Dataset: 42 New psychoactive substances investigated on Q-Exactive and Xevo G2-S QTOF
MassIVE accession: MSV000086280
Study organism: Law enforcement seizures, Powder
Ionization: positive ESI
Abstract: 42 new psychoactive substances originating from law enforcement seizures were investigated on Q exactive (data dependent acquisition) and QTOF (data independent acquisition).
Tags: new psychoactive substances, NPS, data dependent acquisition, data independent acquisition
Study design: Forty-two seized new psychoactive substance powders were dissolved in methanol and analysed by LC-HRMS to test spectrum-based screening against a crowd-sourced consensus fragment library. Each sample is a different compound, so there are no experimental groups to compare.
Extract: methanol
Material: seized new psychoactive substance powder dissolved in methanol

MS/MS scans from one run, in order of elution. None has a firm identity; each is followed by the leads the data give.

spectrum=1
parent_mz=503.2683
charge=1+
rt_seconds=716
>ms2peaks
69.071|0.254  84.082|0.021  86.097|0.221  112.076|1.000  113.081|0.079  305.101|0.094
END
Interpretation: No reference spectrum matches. Formula: undetermined. Fragments with one fitting formula: 86.097 C5H12N+, 69.071 C5H9+. Possible markers: 86.097 (leucine or isoleucine immonium).

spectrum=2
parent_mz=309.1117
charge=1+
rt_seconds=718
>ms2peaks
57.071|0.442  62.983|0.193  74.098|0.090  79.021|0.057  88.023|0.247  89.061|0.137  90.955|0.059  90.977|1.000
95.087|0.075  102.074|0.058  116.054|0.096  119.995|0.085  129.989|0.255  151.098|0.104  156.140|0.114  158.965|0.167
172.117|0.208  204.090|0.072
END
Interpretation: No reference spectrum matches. Formula: undetermined. Fragments with one fitting formula: 156.140 C9H18NO+, 95.087 C7H11+, 89.061 C4H9O2+, 74.098 C4H12N+, 57.071 C4H9+.

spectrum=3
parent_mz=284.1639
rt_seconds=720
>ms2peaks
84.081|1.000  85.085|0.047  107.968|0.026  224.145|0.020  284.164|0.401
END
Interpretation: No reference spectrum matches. Ranked ion formulas (unconfirmed): C18H22NO2+ (score 0.81, explains 64%). The first would be C18H21NO2 as [M+H]+. Fragments with one fitting formula: 84.081 C5H10N+. Possible markers: 84.081 (lysine or pipecolate immonium).

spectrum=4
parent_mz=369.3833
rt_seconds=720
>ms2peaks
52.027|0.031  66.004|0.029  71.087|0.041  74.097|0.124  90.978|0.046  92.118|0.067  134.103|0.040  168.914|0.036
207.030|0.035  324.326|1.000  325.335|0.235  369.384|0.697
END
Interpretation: [M+H]+ of C23H48N2O; probably Stearamidopropyl dimethylamine, CCCCCCCCCCCCCCCCCC(=O)NCCCN(C)C or a near isomer. Confidence 0.76.
Candidates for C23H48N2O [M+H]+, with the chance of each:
- Stearamidopropyl dimethylamine, CCCCCCCCCCCCCCCCCC(=O)NCCCN(C)C, p=0.76
- N-[3-(dimethylamino)propyl]-16-methylheptadecanamide, CC(C)CCCCCCCCCCCCCCC(=O)NCCCN(C)C, p=0.03
- something else, p=0.21
Annotated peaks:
- 369.384 precursor
- 324.326 C21H42NO+ (loss of C2H7N)
- 74.097 C4H12N+
- 71.087 C5H11+

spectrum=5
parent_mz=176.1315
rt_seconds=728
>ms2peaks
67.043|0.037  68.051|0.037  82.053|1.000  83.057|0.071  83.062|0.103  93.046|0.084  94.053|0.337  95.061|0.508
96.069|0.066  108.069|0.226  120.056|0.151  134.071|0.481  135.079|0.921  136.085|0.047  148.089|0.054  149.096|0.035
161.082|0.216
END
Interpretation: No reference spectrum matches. Formula: undetermined. Mass differences fit C5H8 to 108.069.

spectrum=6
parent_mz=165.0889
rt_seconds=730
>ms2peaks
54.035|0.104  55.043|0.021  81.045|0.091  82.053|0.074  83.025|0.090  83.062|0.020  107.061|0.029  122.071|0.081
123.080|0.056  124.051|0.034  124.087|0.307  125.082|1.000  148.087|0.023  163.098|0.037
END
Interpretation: The ion is C8H14NaO2+. This ion alone may not settle the call. Much of the strong signal is not assigned to this ion.
